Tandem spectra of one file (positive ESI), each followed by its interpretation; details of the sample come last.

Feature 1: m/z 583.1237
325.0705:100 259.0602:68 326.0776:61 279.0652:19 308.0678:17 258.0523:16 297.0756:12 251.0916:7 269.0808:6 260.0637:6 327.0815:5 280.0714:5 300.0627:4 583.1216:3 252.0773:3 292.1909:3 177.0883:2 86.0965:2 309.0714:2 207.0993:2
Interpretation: Tentative composition C32H23O11+. Another ion of the same compound would help confirm this. RT = 293 s.
Peak formulas, by exact mass: 258.0523 C14H10O5+•; 259.0602 C14H11O5+; 269.0808 C16H13O4+; 279.0652 C17H11O4+; 297.0756 C17H13O5+; 308.0678 C18H12O5+•; 325.0705 C18H13O6+; 326.0776 C18H14O6+•; 583.1216 C32H23O11+ (precursor)

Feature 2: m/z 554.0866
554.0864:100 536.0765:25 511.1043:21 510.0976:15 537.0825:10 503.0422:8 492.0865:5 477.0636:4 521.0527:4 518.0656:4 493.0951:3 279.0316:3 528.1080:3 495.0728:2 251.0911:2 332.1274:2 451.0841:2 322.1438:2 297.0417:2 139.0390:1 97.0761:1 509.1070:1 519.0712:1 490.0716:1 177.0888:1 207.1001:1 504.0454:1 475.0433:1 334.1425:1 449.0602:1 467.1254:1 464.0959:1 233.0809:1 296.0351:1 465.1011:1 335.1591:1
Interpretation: Mass differences fit H2O to 536.0765, 2 H2O to 518.0656, CO2 to 510.0976. Fragments with one fitting formula: 139.0390 C7H7O3+, 97.0761 C5H9N2+. RT = 281 s

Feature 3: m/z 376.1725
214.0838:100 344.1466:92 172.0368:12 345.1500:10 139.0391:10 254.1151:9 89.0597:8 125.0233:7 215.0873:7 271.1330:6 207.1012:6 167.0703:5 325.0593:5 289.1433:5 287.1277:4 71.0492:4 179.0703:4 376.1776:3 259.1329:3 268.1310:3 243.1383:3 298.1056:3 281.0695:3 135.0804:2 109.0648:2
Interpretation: Mass differences fit CH4O to 344.1466. Fragments with one fitting formula: 139.0391 C7H7O3+, 125.0233 C6H5O3+, 89.0597 C4H9O2+. RT = 283 s

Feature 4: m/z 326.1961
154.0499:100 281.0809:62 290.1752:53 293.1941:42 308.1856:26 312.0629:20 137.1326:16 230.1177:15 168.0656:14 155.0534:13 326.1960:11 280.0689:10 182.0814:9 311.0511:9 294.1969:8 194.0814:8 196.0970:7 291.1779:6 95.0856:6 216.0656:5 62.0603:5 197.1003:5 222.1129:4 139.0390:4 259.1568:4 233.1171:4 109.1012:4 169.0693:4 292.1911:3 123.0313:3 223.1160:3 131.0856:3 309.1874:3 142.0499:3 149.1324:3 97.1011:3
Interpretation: Tentative composition C17H28NO5+. RT = 285 s.
Peak formulas, by exact mass: 62.0603 C2H8NO+; 95.0856 C7H11+; 137.1326 C10H17+; 139.0390 C7H7O3+; 154.0499 C7H8NO3+; 168.0656 C8H10NO3+; 182.0814 C9H12NO3+; 194.0814 C10H12NO3+; 196.0970 C10H14NO3+; 222.1129 C12H16NO3+; 230.1177 C14H16NO2+ (C3H12O3 lost); 290.1752 C17H24NO3+ (2 H2O lost); 308.1856 C17H26NO4+ (H2O lost); 326.1960 C17H28NO5+ (precursor)

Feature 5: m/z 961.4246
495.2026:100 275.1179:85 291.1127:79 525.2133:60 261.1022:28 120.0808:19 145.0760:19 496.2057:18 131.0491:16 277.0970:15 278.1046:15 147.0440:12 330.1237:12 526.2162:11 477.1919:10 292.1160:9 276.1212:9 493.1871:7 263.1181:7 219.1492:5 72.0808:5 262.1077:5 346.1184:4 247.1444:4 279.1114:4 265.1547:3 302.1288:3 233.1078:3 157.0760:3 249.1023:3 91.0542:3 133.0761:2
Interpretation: Fragments with one fitting formula: 145.0760 C9H9N2+, 120.0808 C8H10N+. RT = 281 s

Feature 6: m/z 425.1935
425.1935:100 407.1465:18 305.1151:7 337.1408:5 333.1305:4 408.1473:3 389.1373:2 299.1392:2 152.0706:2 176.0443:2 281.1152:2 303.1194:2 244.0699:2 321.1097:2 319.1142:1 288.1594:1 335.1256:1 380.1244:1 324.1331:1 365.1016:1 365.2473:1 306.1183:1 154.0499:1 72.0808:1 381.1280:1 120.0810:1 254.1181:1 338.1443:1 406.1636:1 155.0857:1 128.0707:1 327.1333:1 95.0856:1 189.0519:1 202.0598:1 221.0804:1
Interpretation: Tentative composition C23H30NaO6+. RT = 297 s

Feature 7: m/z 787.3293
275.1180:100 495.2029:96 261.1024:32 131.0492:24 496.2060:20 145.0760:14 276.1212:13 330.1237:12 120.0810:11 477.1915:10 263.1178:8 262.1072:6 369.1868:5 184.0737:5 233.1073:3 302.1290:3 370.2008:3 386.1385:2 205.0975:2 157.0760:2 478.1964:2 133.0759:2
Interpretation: Fragments with one fitting formula: 145.0760 C9H9N2+, 120.0810 C8H10N+. RT = 272 s

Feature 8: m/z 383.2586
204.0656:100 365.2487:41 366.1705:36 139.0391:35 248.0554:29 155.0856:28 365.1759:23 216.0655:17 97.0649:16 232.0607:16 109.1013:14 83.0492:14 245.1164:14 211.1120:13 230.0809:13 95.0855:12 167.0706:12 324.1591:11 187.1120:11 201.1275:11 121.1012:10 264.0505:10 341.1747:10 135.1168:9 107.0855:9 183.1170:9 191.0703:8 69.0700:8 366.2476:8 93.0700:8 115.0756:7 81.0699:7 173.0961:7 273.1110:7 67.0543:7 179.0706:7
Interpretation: Tentative composition C25H35O3+. RT = 286 s

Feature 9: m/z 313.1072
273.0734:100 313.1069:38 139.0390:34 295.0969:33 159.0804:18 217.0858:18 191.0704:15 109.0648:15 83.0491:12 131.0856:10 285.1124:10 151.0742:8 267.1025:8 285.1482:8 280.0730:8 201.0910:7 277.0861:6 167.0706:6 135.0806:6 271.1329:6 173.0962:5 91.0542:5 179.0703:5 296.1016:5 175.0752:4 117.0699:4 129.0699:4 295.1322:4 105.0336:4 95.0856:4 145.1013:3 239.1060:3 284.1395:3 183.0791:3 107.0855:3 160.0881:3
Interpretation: Ion formula C18H17O5+; adduct and structure open. RT = 295 s.
Peak formulas, by exact mass: 83.0491 C5H7O+; 91.0542 C7H7+; 109.0648 C7H9O+; 131.0856 C10H11+; 135.0806 C9H11O+; 139.0390 C7H7O3+; 159.0804 C11H11O+; 167.0706 C9H11O3+; 173.0962 C12H13O+; 175.0752 C11H11O2+; 179.0703 C10H11O3+; 191.0704 C11H11O3+; 201.0910 C13H13O2+; 217.0858 C13H13O3+ (C5H4O2 lost); 267.1025 C17H15O3+ (CH2O2 lost); 277.0861 C18H13O3+ (2 H2O lost); 285.1124 C17H17O4+ (CO lost); 295.0969 C18H15O4+ (H2O lost); 313.1069 C18H17O5+ (precursor)

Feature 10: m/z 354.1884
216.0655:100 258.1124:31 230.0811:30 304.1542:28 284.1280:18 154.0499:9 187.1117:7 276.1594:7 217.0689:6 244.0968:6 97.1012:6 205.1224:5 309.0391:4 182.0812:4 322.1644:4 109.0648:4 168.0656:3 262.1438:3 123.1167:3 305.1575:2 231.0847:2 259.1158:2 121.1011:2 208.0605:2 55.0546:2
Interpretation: Fragments with one fitting formula: 154.0499 C7H8NO3+, 97.1012 C7H13+. RT = 279 s

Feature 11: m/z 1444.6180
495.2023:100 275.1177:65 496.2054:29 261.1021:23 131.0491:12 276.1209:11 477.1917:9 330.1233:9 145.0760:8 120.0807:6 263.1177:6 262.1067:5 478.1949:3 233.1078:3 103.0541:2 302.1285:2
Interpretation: Fragments with one fitting formula: 145.0760 C9H9N2+, 120.0807 C8H10N+. RT = 271 s

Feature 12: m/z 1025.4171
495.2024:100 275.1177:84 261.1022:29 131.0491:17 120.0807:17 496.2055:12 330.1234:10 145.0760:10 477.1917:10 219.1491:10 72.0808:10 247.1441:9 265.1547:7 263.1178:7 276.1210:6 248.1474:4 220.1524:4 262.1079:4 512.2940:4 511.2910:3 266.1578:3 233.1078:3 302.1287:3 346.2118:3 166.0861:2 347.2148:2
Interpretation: Fragments with one fitting formula: 145.0760 C9H9N2+, 120.0807 C8H10N+, 72.0808 C4H10N+. RT = 279 s

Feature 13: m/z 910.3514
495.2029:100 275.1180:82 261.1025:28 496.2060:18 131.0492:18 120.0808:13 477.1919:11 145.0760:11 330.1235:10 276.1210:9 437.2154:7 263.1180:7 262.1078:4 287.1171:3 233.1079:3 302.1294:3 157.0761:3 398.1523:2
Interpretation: Fragments with one fitting formula: 145.0760 C9H9N2+, 120.0808 C8H10N+. RT = 275 s

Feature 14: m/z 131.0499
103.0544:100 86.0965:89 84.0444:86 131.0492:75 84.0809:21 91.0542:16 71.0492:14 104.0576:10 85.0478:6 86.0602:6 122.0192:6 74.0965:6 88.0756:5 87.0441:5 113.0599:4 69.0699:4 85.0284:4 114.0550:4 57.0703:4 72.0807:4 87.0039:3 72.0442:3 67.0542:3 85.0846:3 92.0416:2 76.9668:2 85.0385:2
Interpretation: Mass differences fit CO to 103.0544. Fragments with one fitting formula: 103.0544 C8H7+, 91.0542 C7H7+, 84.0809 C5H10N+. RT = 271 s

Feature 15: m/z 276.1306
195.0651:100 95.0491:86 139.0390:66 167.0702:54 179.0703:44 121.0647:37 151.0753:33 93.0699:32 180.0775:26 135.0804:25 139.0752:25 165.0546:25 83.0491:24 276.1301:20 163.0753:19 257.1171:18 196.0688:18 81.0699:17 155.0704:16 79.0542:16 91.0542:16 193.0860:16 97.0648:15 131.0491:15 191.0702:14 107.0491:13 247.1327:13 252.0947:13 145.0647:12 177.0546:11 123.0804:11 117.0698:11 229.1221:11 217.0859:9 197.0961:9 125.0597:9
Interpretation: Tentative composition C16H19O4+. What was isolated is the M+1 isotope of that ion. RT = 280 s

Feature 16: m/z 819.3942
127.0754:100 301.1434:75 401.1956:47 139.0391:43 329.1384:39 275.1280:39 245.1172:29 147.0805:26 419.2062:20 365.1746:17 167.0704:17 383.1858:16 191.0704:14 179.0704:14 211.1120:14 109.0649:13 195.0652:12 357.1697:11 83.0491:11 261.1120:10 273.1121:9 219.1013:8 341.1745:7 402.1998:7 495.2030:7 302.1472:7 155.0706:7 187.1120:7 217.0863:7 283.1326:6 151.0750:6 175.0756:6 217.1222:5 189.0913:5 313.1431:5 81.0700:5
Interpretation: Fragments with one fitting formula: 155.0706 C8H11O3+, 139.0391 C7H7O3+, 127.0754 C7H11O2+, 109.0649 C7H9O+, 83.0491 C5H7O+. RT = 272 s

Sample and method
Study organism: Alternaria
Mass spectrometer: Q Exactive
Time: 3 weeks
Method: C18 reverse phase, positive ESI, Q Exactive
Extract: ethyl acetate
Material: fungal culture extract
Data set: Chemical and Genetic Fungal Diversity
